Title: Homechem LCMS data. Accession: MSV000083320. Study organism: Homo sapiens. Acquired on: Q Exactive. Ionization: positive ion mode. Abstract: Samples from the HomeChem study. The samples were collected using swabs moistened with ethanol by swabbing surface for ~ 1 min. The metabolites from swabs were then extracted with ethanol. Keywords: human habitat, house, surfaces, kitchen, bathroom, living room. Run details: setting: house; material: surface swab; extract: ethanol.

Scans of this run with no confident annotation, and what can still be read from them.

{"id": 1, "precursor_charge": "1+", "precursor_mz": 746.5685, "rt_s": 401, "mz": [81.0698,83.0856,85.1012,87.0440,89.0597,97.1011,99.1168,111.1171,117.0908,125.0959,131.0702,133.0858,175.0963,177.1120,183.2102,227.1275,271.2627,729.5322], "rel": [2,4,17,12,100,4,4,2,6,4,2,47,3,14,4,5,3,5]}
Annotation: By mass alone: 89.0597 C4H9O2+, 87.0440 C4H7O2+, 85.1012 C6H13+. Commonly read as 89.0597 (polyethylene glycol unit), though other structures fit.

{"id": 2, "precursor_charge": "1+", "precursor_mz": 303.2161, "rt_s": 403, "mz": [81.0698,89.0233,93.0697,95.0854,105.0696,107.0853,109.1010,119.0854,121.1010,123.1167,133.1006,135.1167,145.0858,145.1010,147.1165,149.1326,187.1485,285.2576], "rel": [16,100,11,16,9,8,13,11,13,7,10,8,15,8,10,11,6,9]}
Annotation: Ion formula probably C16H31O5+.
Annotated peaks: 187.1485: C14H19+ (C2H12O5 lost); 149.1326: C11H17+ (C5H14O5 lost); 147.1165: C11H15+ (C5H16O5 lost); 145.1010: C11H13+ (C5H18O5 lost); 145.0858: C7H13O3+ (C9H18O2 lost); 135.1167: C10H15+ (C6H16O5 lost); 123.1167: C9H15+ (C7H16O5 lost); 119.0854: C9H11+ (C7H20O5 lost); 109.1010: C8H13+ (C8H18O5 lost); 107.0853: C8H11+ (C8H20O5 lost); 105.0696: C8H9+ (C8H22O5 lost); 95.0854: C7H11+; 93.0697: C7H9+; 89.0233: C3H5O3+; 81.0698: C6H9+

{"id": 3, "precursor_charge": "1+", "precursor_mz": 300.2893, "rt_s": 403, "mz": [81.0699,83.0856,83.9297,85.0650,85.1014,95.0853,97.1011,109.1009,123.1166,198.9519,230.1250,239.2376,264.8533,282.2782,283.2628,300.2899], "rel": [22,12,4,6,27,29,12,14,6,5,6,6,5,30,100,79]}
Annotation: [M+H]+ of C18H37NO2; probably Palmitoylethanolamide, CCCCCCCCCCCCCCCC(=O)NCCO or a near isomer.
Annotated peaks: 300.2899: C18H38NO2+ (precursor); 283.2628: C18H35O2+ (NH3 lost); 282.2782: C18H36NO+ (H2O lost); 239.2376: C16H31O+ (C2H7NO lost); 123.1166: C9H15+ (C9H23NO2 lost); 109.1009: C8H13+ (C10H25NO2 lost); 97.1011: C7H13+; 95.0853: C7H11+; 85.1014: C6H13+; 85.0650: C5H9O+; 83.0856: C6H11+; 81.0699: C6H9+
Chance of each structure for C18H37NO2 [M+H]+: Palmitoylethanolamide, CCCCCCCCCCCCCCCC(=O)NCCO 76%; 2-aminoethyl hexadecanoate, CCCCCCCCCCCCCCCC(=O)OCCN 4%; not listed 20%

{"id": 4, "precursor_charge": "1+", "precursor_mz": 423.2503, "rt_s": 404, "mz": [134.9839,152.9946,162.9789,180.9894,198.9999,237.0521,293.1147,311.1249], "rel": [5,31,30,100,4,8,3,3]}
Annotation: [M+H]+ of C20H39O7P; best candidate, uncertain: dibutyl 2-dibutoxyphosphorylbutanedioate, CCCCOC(=O)CC(C(=O)OCCCC)P(=O)(OCCCC)OCCCC. Likely class: Organic phosphonic acids and derivatives.
Annotated peaks: 237.0521: C8H14O6P+ (C12H26O lost); 180.9894: C4H6O6P+; 162.9789: C4H4O5P+; 152.9946: C3H6O5P+; 134.9839: C3H4O4P+
Chance of each structure for C20H39O7P [M+H]+: dibutyl 2-dibutoxyphosphorylbutanedioate, CCCCOC(=O)CC(C(=O)OCCCC)P(=O)(OCCCC)OCCCC 64%; not listed 36%

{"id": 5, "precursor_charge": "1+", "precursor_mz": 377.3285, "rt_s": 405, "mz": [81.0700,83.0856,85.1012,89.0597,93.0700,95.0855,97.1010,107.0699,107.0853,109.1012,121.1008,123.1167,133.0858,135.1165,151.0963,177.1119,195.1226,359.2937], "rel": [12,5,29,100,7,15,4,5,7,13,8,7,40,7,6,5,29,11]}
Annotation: Tentatively 2-[2-[2-(2-tridecoxyethoxy)ethoxy]ethoxy]ethanol, CCCCCCCCCCCCCOCCOCCOCCOCCO or a related isomer (C21H44O5, [M+H]+). Likely class: Organooxygen compounds.
Annotated peaks: 195.1226: C8H19O5+ (C13H26 lost); 151.0963: C6H15O4+; 135.1165: C10H15+; 123.1167: C9H15+; 109.1012: C8H13+; 107.0853: C8H11+; 107.0699: C4H11O3+; 97.1010: C7H13+; 95.0855: C7H11+; 93.0700: C7H9+; 85.1012: C6H13+; 83.0856: C6H11+; 81.0700: C6H9+
Chance of each structure for C21H44O5 [M+H]+: 2-[2-[2-(2-tridecoxyethoxy)ethoxy]ethoxy]ethanol, CCCCCCCCCCCCCOCCOCCOCCOCCO 60%; not listed 40%

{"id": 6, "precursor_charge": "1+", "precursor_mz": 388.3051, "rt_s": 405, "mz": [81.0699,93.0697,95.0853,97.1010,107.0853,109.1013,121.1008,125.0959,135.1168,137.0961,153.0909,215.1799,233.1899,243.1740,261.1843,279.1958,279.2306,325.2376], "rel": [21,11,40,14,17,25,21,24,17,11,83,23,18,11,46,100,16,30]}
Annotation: C21H42NO5+; most likely C21H38O5 as [M+NH4]+. No structure assigned.
Annotated peaks: 325.2376: C19H33O4+ (C2H9NO lost); 279.2306: C18H31O2+ (C3H11NO3 lost); 153.0909: C9H13O2+; 137.0961: C9H13O+; 135.1168: C10H15+; 109.1013: C8H13+; 107.0853: C8H11+; 97.1010: C7H13+; 95.0853: C7H11+; 93.0697: C7H9+; 81.0699: C6H9+
Chance of each structure for C21H38O5 [M+NH4]+: diethyl 9-oxoheptadecanedioate, CCOC(=O)CCCCCCCC(=O)CCCCCCCC(=O)OCC 45%; diethyl 3-methyl-5-oxohexadecanedioate, CCOC(=O)CCCCCCCCCCC(=O)CC(C)CC(=O)OCC 3%; not listed 52%

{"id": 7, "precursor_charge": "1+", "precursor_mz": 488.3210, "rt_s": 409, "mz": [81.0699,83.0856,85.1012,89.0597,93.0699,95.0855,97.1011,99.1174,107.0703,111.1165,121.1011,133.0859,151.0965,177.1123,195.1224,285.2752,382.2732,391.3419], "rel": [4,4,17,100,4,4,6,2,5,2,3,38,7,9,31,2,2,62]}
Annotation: By mass alone: 97.1011 C7H13+, 89.0597 C4H9O2+, 85.1012 C6H13+. Commonly read as 89.0597 (polyethylene glycol unit), though other structures fit.

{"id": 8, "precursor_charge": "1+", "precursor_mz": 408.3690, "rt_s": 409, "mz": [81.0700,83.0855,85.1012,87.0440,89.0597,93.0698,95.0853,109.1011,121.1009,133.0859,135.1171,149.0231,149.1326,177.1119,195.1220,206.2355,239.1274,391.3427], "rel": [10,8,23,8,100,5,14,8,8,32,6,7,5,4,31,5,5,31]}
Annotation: Tentatively 2-[2-[2-(2-tetradecoxyethoxy)ethoxy]ethoxy]ethanol, CCCCCCCCCCCCCCOCCOCCOCCOCCO or a related isomer (C22H46O5, [M+NH4]+). Likely class: Organooxygen compounds.
Annotated peaks: 391.3427: C22H47O5+ (NH3 lost); 195.1220: C8H19O5+; 149.1326: C11H17+; 135.1171: C10H15+; 109.1011: C8H13+; 95.0853: C7H11+; 93.0698: C7H9+; 87.0440: C4H7O2+; 85.1012: C6H13+; 83.0855: C6H11+; 81.0700: C6H9+
Chance of each structure for C22H46O5 [M+NH4]+: 2-[2-[2-(2-tetradecoxyethoxy)ethoxy]ethoxy]ethanol, CCCCCCCCCCCCCCOCCOCCOCCOCCO 66%; not listed 34%

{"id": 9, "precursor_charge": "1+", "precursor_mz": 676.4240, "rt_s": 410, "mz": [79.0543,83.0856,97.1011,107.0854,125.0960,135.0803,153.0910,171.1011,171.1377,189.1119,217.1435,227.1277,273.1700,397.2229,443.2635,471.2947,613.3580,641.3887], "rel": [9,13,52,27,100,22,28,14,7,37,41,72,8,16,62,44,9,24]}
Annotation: C34H62NO12+; most likely C34H58O12 as [M+NH4]+. No structure assigned.
Annotated peaks: 641.3887: C34H57O11+ (H2O + NH3 lost); 613.3580: C32H53O11+ (C2H9NO lost); 471.2947: C25H43O8+; 443.2635: C23H39O8+; 397.2229: C21H33O7+; 273.1700: C14H25O5+; 227.1277: C12H19O4+; 217.1435: C11H21O4+; 189.1119: C9H17O4+; 171.1377: C10H19O2+; 171.1011: C9H15O3+; 153.0910: C9H13O2+; 107.0854: C8H11+; 97.1011: C7H13+; 83.0856: C6H11+; 79.0543: C6H7+

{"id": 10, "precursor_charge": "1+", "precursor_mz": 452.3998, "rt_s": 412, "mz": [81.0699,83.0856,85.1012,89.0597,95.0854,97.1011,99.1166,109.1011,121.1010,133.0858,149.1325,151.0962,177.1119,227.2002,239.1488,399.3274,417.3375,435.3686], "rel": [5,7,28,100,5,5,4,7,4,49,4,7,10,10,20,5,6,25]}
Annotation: By mass alone: 109.1011 C8H13+, 89.0597 C4H9O2+, 85.1012 C6H13+, 83.0856 C6H11+, 81.0699 C6H9+. Commonly read as 89.0597 (polyethylene glycol unit), though other structures fit.

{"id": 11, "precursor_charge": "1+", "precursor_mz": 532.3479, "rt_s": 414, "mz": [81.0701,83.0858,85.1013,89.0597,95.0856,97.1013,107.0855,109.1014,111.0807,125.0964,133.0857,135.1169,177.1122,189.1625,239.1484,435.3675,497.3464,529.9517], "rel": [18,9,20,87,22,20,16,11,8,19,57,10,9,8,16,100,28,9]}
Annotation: C24H54NO9S+; most likely C24H50O9S as [M+NH4]+. No structure assigned. This scan alone may not settle the call.
Annotated peaks: 435.3675: C24H51O6+ (H3NO3S lost); 239.1484: C10H23O6+; 177.1122: C8H17O4+; 135.1169: C10H15+; 111.0807: C7H11O+; 109.1014: C8H13+; 107.0855: C8H11+; 97.1013: C7H13+; 95.0856: C7H11+; 89.0597: C4H9O2+; 85.1013: C6H13+; 83.0858: C6H11+; 81.0701: C6H9+
Chance of each structure for C24H50O9S [M+NH4]+: CCCCCCCCCCCCCCOCCOCCOCCOCCOCCOS(=O)(=O)O 41%; not listed 59%

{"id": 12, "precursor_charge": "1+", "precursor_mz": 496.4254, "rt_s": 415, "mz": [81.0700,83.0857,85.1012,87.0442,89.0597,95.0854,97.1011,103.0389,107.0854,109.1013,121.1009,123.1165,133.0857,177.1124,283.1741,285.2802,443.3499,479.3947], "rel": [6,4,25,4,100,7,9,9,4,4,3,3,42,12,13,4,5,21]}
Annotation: By mass alone: 103.0389 C4H7O3+, 97.1011 C7H13+, 95.0854 C7H11+, 89.0597 C4H9O2+, 85.1012 C6H13+, 81.0700 C6H9+. Commonly read as 89.0597 (polyethylene glycol unit), though other structures fit.

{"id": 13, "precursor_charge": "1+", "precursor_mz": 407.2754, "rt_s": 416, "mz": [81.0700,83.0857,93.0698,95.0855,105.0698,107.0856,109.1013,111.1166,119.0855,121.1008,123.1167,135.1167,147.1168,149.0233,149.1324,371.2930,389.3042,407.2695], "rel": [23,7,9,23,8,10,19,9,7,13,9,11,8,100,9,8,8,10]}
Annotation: Ion formula probably C22H40NaO5+. This ion alone may not settle the call.

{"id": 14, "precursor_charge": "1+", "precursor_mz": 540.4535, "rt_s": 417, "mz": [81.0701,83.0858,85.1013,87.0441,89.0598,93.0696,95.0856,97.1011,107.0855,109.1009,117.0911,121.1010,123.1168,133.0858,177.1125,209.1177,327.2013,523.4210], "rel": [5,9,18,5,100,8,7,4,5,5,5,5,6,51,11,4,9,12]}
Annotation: By mass alone: 123.1168 C9H15+, 117.0911 C6H13O2+, 95.0856 C7H11+, 93.0696 C7H9+, 89.0598 C4H9O2+, 87.0441 C4H7O2+, 85.1013 C6H13+, 83.0858 C6H11+, 81.0701 C6H9+. Commonly read as 89.0598 (polyethylene glycol unit), though other structures fit.

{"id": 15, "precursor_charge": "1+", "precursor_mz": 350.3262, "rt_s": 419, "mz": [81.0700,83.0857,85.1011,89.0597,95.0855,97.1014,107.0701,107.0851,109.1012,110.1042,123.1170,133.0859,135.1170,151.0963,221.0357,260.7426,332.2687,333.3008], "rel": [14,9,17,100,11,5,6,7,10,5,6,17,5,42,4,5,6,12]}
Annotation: Tentatively 2-[2-(2-tridecoxyethoxy)ethoxy]ethanol, CCCCCCCCCCCCCOCCOCCOCCO or a related isomer (C19H40O4, [M+NH4]+). Likely class: Organooxygen compounds.
Annotated peaks: 333.3008: C19H41O4+ (NH3 lost); 151.0963: C6H15O4+ (C13H29N lost); 135.1170: C10H15+; 123.1170: C9H15+; 109.1012: C8H13+; 107.0851: C8H11+; 107.0701: C4H11O3+; 97.1014: C7H13+; 95.0855: C7H11+; 85.1011: C6H13+; 83.0857: C6H11+; 81.0700: C6H9+
Chance of each structure for C19H40O4 [M+NH4]+: 2-[2-(2-tridecoxyethoxy)ethoxy]ethanol, CCCCCCCCCCCCCOCCOCCOCCO 56%; not listed 44%

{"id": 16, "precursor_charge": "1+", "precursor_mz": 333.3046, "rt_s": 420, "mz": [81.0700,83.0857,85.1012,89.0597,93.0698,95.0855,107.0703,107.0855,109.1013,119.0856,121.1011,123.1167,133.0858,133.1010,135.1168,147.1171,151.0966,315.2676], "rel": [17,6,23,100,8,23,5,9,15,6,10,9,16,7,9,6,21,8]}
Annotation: By mass alone: 123.1167 C9H15+, 119.0856 C9H11+, 109.1013 C8H13+, 107.0855 C8H11+, 95.0855 C7H11+, 93.0698 C7H9+, 89.0597 C4H9O2+, 85.1012 C6H13+, 83.0857 C6H11+, 81.0700 C6H9+. Commonly read as 89.0597 (polyethylene glycol unit), though other structures fit.

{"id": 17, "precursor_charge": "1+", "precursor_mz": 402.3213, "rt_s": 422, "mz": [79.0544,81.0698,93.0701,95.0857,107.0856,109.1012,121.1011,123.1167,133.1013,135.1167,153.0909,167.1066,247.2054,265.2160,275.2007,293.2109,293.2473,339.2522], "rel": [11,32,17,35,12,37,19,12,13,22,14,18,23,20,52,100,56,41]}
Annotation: C22H44NO5+; most likely C22H40O5 as [M+NH4]+. No structure assigned.
Annotated peaks: 339.2522: C20H35O4+ (C2H9NO lost); 293.2473: C19H33O2+ (C3H11NO3 lost); 167.1066: C10H15O2+; 153.0909: C9H13O2+; 135.1167: C10H15+; 123.1167: C9H15+; 109.1012: C8H13+; 107.0856: C8H11+; 95.0857: C7H11+; 93.0701: C7H9+; 81.0698: C6H9+; 79.0544: C6H7+

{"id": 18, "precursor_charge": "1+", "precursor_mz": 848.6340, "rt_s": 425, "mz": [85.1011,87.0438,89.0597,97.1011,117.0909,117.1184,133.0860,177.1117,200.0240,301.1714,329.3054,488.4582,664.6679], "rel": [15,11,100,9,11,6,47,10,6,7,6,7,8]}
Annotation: C42H90NO15+; most likely C42H86O15 as [M+NH4]+. No structure assigned. Likely class: Organooxygen compounds.
Annotated peaks: 329.3054: C20H41O3+; 177.1117: C8H17O4+; 117.0909: C6H13O2+; 97.1011: C7H13+; 89.0597: C4H9O2+; 87.0438: C4H7O2+; 85.1011: C6H13+
Chance of each structure for C42H86O15 [M+NH4]+: CCCCCCCCCCCCCCOCCOCCOCCOCCOCCOCCOCCOCCOCCOCCOCCOCCOCCOCCO 47%; not listed 53%

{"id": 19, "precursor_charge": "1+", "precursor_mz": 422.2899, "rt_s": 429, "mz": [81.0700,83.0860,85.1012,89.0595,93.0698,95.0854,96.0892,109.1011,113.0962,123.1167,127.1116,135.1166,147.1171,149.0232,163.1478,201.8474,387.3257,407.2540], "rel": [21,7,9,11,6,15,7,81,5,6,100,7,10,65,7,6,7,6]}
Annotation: Ion formula probably C24H40NO5+.
Annotated peaks: 163.1478: C12H19+; 149.0232: C8H5O3+; 147.1171: C11H15+; 135.1166: C10H15+; 127.1116: C8H15O+; 123.1167: C9H15+; 113.0962: C7H13O+; 109.1011: C8H13+; 95.0854: C7H11+; 93.0698: C7H9+; 85.1012: C6H13+; 83.0860: C6H11+; 81.0700: C6H9+

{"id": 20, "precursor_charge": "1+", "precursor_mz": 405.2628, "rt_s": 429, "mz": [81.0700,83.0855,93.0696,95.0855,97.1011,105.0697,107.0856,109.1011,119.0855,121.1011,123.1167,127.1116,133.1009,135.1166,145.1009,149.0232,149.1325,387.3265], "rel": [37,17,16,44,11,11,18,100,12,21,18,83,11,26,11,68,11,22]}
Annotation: Ion formula probably C24H37O5+.
Annotated peaks: 149.1325: C11H17+; 149.0232: C8H5O3+; 145.1009: C11H13+; 135.1166: C10H15+; 127.1116: C8H15O+; 123.1167: C9H15+; 119.0855: C9H11+; 109.1011: C8H13+; 107.0856: C8H11+; 105.0697: C8H9+; 97.1011: C7H13+; 95.0855: C7H11+; 93.0696: C7H9+; 83.0855: C6H11+; 81.0700: C6H9+

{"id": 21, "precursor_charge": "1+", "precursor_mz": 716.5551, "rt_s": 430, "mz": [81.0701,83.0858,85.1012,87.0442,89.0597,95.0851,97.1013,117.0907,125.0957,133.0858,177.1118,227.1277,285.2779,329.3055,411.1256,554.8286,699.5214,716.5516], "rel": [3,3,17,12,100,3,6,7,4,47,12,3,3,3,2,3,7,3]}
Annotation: Tentatively CCCCCCCCCCCCCCOCCOCCOCCOCCOCCOCCOCCOCCOCCOCCOCCO or a related isomer (C36H74O12, [M+NH4]+). Likely class: Organooxygen compounds.
Annotated peaks: 716.5516: C36H78NO12+ (precursor); 699.5214: C36H75O12+ (NH3 lost); 177.1118: C8H17O4+; 117.0907: C6H13O2+; 97.1013: C7H13+; 89.0597: C4H9O2+; 87.0442: C4H7O2+; 85.1012: C6H13+
Chance of each structure for C36H74O12 [M+NH4]+: CCCCCCCCCCCCCCOCCOCCOCCOCCOCCOCCOCCOCCOCCOCCOCCO 69%; not listed 31%

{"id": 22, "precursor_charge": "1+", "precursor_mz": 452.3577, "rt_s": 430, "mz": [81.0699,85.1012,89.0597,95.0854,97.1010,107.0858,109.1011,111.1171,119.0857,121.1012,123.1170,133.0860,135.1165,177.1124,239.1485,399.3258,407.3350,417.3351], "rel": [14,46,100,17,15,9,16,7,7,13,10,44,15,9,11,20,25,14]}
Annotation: Ion formula probably C23H50NO7+. Likely class: Carboxylic acids and derivatives. This scan alone may not settle the call.
Annotated peaks: 407.3350: C22H47O6+ (CH3NO lost); 239.1485: C10H23O6+; 177.1124: C8H17O4+; 135.1165: C10H15+; 123.1170: C9H15+; 119.0857: C9H11+; 111.1171: C8H15+; 109.1011: C8H13+; 107.0858: C8H11+; 97.1010: C7H13+; 95.0854: C7H11+; 89.0597: C4H9O2+; 85.1012: C6H13+; 81.0699: C6H9+

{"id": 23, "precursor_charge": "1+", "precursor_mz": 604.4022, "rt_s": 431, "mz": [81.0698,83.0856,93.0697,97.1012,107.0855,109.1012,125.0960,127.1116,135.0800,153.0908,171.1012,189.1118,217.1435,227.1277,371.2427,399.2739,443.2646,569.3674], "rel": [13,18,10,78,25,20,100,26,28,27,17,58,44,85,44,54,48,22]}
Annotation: C31H58NO10+; most likely C31H54O10 as [M+NH4]+. No structure assigned.
Annotated peaks: 569.3674: C31H53O9+ (H2O + NH3 lost); 443.2646: C23H39O8+ (C8H19NO2 lost); 399.2739: C22H39O6+; 371.2427: C20H35O6+; 227.1277: C12H19O4+; 217.1435: C11H21O4+; 189.1118: C9H17O4+; 171.1012: C9H15O3+; 153.0908: C9H13O2+; 127.1116: C8H15O+; 109.1012: C8H13+; 107.0855: C8H11+; 97.1012: C7H13+; 93.0697: C7H9+; 83.0856: C6H11+; 81.0698: C6H9+

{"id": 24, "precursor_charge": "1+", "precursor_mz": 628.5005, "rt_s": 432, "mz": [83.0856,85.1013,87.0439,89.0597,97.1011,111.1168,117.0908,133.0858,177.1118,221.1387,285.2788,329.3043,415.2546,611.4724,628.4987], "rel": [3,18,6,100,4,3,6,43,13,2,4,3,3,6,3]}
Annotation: Tentatively CCCCCCCCCCCCCCOCCOCCOCCOCCOCCOCCOCCOCCOCCO or a related isomer (C32H66O10, [M+NH4]+).
Annotated peaks: 628.4987: C32H70NO10+ (precursor); 611.4724: C32H67O10+ (NH3 lost); 285.2788: C18H37O2+; 177.1118: C8H17O4+; 117.0908: C6H13O2+; 97.1011: C7H13+; 89.0597: C4H9O2+; 87.0439: C4H7O2+; 85.1013: C6H13+

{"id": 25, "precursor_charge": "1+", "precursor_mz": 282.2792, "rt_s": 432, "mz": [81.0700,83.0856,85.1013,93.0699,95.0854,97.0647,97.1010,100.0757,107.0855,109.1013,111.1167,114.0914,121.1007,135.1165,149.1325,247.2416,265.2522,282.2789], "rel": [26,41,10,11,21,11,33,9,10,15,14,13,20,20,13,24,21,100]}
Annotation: A weak lead: FA 18:1 amide, C18H35NO, [M+H]+.
Annotated peaks: 282.2789: C18H36NO+ (precursor); 265.2522: C18H33O+ (NH3 lost); 247.2416: C18H31+ (H2O + NH3 lost); 149.1325: C11H17+ (C7H19NO lost); 135.1165: C10H15+ (C8H21NO lost); 114.0914: C6H12NO+ (C12H24 lost); 111.1167: C8H15+ (C10H21NO lost); 109.1013: C8H13+ (C10H23NO lost); 107.0855: C8H11+ (C10H25NO lost); 100.0757: C5H10NO+ (C13H26 lost); 97.1010: C7H13+ (C11H23NO lost); 97.0647: C6H9O+ (C12H27N lost); 95.0854: C7H11+ (C11H25NO lost); 93.0699: C7H9+ (C11H27NO lost); 85.1013: C6H13+ (C12H23NO lost); 83.0856: C6H11+ (C12H25NO lost); 81.0700: C6H9+
